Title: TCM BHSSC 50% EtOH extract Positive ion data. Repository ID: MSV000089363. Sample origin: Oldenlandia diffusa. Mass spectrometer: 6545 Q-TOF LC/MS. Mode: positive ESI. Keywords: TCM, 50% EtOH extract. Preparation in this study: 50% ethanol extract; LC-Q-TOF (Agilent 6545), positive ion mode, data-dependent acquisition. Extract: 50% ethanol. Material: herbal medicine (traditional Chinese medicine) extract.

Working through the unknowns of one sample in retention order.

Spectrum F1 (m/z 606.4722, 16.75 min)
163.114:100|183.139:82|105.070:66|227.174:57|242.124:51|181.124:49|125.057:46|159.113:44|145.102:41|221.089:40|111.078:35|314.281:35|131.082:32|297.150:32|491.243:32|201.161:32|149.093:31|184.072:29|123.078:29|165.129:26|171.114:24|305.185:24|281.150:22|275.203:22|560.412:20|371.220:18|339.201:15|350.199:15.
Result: Fragments with one fitting formula: 145.102 C11H13+, 105.070 C8H9+.

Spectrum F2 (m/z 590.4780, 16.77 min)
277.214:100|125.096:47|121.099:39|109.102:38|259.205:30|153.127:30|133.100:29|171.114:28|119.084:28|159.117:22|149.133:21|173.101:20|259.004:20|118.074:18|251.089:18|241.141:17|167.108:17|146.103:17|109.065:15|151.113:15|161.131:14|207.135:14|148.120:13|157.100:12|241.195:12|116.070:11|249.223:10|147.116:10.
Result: Best ion formula, uncertain: C36H64NO5+.
Peak assignments: 109.065 C7H9O+; 109.102 C8H13+; 116.070 C5H10NO2+; 119.084 C9H11+; 125.096 C8H13O+; 147.116 C11H15+; 149.133 C11H17+; 153.127 C10H17O+; 157.100 C12H13+; 159.117 C12H15+; 161.131 C12H17+; 241.141 C13H21O4+; 241.195 C18H25+; 249.223 C17H29O+; 251.089 C13H15O5+; 259.205 C18H27O+; 277.214 C18H29O2+

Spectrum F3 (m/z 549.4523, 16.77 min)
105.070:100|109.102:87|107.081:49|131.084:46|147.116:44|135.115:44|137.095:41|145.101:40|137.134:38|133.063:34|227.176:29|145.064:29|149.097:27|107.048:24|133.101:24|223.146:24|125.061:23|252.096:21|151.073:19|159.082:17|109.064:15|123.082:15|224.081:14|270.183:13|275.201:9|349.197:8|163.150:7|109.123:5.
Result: Fragments with one fitting formula: 145.101 C11H13+, 109.102 C8H13+, 105.070 C8H9+.

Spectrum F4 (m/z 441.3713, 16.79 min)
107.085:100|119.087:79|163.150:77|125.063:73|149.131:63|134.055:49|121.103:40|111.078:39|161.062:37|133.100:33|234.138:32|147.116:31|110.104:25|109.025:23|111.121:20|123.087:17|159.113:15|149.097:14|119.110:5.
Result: Best ion formula, uncertain: C30H49O2+. This spectrum alone may not be enough to confirm it.

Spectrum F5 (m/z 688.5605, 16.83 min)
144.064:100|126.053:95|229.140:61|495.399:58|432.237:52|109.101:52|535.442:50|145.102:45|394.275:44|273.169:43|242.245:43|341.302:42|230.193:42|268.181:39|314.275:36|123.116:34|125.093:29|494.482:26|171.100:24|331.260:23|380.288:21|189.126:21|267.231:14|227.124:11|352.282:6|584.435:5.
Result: Candidate ion formulas, none certain: C41H74N3O5+, score 0.10. Fragments with one fitting formula: 145.102 C11H13+, 123.116 C9H15+, 109.101 C8H13+.

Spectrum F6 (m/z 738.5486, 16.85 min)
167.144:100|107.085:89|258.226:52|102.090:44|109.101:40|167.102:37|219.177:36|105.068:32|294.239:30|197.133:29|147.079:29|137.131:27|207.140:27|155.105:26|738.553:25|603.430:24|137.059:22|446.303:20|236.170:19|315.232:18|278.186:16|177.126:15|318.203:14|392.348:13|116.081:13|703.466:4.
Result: Fragments with one fitting formula: 109.101 C8H13+, 107.085 C8H11+.

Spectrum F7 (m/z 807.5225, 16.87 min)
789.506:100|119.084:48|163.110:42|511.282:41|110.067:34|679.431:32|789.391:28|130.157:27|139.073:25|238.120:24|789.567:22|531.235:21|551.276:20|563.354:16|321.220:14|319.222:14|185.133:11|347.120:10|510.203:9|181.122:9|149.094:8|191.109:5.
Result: Neutral losses: H2O to 789.506. Fragments with one fitting formula: 130.157 C8H20N+.

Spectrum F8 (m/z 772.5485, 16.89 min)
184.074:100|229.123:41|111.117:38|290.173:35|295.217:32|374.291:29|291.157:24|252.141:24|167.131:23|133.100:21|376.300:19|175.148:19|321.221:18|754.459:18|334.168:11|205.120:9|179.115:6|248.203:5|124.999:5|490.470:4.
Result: Likely the lipid PC 34:3;O (C42H78NO9P, [M+H]+).
Peak assignments: 111.117 C8H15+; 124.999 C2H6O4P+; 175.148 C13H19+; 229.123 C15H17O2+; 290.173 C17H24NO3+; 291.157 C17H23O4+; 321.221 C23H29O+; 374.291 C20H40NO5+; 376.300 C27H38N+
